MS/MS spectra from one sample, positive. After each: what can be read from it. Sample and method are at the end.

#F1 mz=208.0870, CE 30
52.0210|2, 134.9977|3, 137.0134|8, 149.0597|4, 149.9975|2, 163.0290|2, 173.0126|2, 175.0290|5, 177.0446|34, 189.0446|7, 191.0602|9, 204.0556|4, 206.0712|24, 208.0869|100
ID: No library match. Ranked ion formulas (unconfirmed): C13H10N3+ 0.75. Top candidate: [M+H]+ of C13H9N3. Losses from the precursor: NH3 to 191.0602, CH5N to 177.0446.

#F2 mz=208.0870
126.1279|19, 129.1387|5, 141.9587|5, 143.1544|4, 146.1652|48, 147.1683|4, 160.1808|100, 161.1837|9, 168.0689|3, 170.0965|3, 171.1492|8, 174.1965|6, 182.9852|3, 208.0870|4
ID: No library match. No formula scored well.

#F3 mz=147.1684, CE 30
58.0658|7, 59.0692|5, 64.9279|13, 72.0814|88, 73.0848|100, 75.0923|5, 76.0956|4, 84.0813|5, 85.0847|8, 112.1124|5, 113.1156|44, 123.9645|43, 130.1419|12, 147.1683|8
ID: The ion is C7H20N3+. The selected precursor is its M+1 isotope peak.
